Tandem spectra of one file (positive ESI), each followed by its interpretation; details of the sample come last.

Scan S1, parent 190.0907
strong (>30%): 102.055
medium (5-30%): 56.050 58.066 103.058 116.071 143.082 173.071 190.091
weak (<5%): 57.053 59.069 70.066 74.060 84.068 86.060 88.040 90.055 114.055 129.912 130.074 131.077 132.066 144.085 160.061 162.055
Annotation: Tentatively 2-[3-(carboxymethyl)imidazolidin-1-yl]acetic acid, O=C(O)CN1CCN(CC(=O)O)C1 (C7H12N2O4, [M+H]+). Likely class: Carboxylic acids and derivatives. The selected precursor is its M+1 isotope peak. (p = 0.58). RT = 0.6 min

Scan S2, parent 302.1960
strong (>30%): 102.091 [C5H12NO+] 302.196 [C15H28NO5+ (precursor)]
medium (5-30%): 62.061 [C2H8NO+] 81.070 [C6H9+] 123.117 [C9H15+ (loss of C6H13NO5)]
weak (<5%): 70.066 84.081 95.086 101.024 103.095 112.100 124.120 128.107 184.170
Annotation: Tentatively CC1(C)CC(OC(=O)CCC(=O)O)CC(C)(C)N1CCO (C15H27NO5, [M+H]+). (p = 0.66). RT = 0.7 min.
Chance of each structure for C15H27NO5 [M+H]+: CC1(C)CC(OC(=O)CCC(=O)O)CC(C)(C)N1CCO, p=66%; CC1(C)CC(O)CC(C)(C)N1CCOC(=O)CCC(=O)O, p=5%; CCON1C(C)(C)CC(OC(=O)CCC(=O)O)CC1(C)C, p=4%; CC(O)N1C(C)(C)CC(OC(=O)CCC(=O)O)CC1(C)C, p=3%; none of these, p=22%

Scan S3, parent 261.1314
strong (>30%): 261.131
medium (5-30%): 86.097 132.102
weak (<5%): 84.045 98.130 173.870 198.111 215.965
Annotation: By mass alone: 132.102 C6H14NO2+, 86.097 C5H12N+, 84.045 C4H6NO+. Often a marker: 86.097 (leucine or isoleucine immonium), 84.045 (glutamate or glutamine fragment); isomers are possible. RT = 0.8 min

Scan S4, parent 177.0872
strong (>30%): 56.050 [C3H6N+ (loss of C3H7NO4)] 102.055 [C4H8NO2+ (loss of C2H5NO2)]
medium (5-30%): 89.060 [C4H9O2+ (loss of C2H4N2O2)] 131.082 [C5H11N2O2+ (loss of CH2O2)] 132.066 [C5H10NO3+ (loss of CH3NO)] 160.061 [C6H10NO4+ (loss of NH3)] 177.087 [C6H13N2O4+ (precursor)]
weak (<5%): 113.981 123.900 149.914 160.076
Annotation: [M+H]+ of C6H12N2O4, probably Ethylenediaminediacetic acid, O=C(O)CNCCNCC(=O)O. Likely class: Carboxylic acids and derivatives. (p = 0.71). RT = 0.9 min.
Chance of each structure for C6H12N2O4 [M+H]+: Ethylenediaminediacetic acid, O=C(O)CNCCNCC(=O)O, p=71%; 2-[2-aminoethyl(carboxymethyl)amino]acetic acid, NCCN(CC(=O)O)CC(=O)O, p=11%; none of these, p=18%

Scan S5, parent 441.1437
strong (>30%): 108.044 [C6H6NO+] 124.087 [C6H10N3+] 204.044 441.146 [C18H25N4O7S+ (precursor)]
medium (5-30%): 85.029 [C4H5O2+] 91.911 94.065 [C6H8N+] 97.028 [C5H5O2+] 118.065 [C8H8N+] 124.040 [C6H6NO2+] 129.049 [C5H9N2S+] 156.011 [C6H6NO2S+] 428.787
Annotation: [M+H]+ of C18H24N4O7S, probably Cc1cc(C)nc(NS(=O)(=O)c2ccc(NC3OC(CO)C(O)C(O)C3O)cc2)n1. Likely class: Benzene and substituted derivatives. (p = 0.71). RT = 0.9 min.
Chance of each structure for C18H24N4O7S [M+H]+: Cc1cc(C)nc(NS(=O)(=O)c2ccc(NC3OC(CO)C(O)C(O)C3O)cc2)n1, p=71%; none of these, p=29%

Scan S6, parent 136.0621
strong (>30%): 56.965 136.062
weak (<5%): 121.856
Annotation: Ion formula C5H6N5+; adduct and structure open. A better scan would help confirm this. RT = 0.9 min

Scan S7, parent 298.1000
strong (>30%): 136.062 [C5H6N5+ (loss of C6H10O3S)]
medium (5-30%): 61.011 [C2H5S+] 97.028 [C5H5O2+] 145.032 [C6H9O2S+ (loss of C5H7N5O)] 298.098 [C11H16N5O3S+ (precursor)]
weak (<5%): 75.027 91.917 101.075 125.048 155.112 155.898 163.043 165.116 284.214
Annotation: Likely formula C11H15N5O3S ([M+H]+, ion C11H16N5O3S+). (p = 0.70). RT = 1.0 min.
Chance of each structure for C11H15N5O3S [M+H]+: 5'-methylthioadenosine, CSCC1OC(n2cnc3c(N)ncnc32)C(O)C1O, p=19%; CSC1C(O)C(CO)OC1n1cnc2c(N)ncnc21, p=4%; CC1(n2cnc3c(N)ncnc32)OC(CO)C(O)C1S, p=3%; none of these, p=74%

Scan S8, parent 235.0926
strong (>30%): 102.055 [C4H8NO2+ (loss of C4H7NO4)] 132.066 [C5H10NO3+ (loss of C3H5NO3)] 160.061 [C6H10NO4+ (loss of C2H5NO2)]
medium (5-30%): 56.050 [C3H6N+ (loss of C5H9NO6)] 189.087 [C7H13N2O4+ (loss of CH2O2)] 217.082 [C8H13N2O5+ (loss of H2O)] 235.092 [C8H15N2O6+ (precursor)]
weak (<5%): 57.932 88.039 158.101
Annotation: [M+H]+ of C8H14N2O6, probably Ethylenediaminetriacetic acid, O=C(O)CNCCN(CC(=O)O)CC(=O)O. Likely class: Carboxylic acids and derivatives. (p = 0.71). RT = 1.0 min.
Chance of each structure for C8H14N2O6 [M+H]+: Ethylenediaminetriacetic acid, O=C(O)CNCCN(CC(=O)O)CC(=O)O, p=71%; none of these, p=29%

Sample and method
Source: Mus musculus
MS platform: Q Exactive
Latitude and longitude as deposited: 40.10 N, 107.25 W
Treatment: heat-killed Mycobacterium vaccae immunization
Material: blood plasma
Method: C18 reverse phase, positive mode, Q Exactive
Setting: chronic disruption of rhythms
Strain: C57BL/6N
Social defeat: yes
Time: day 64
Data set: ONR Primary - plasma
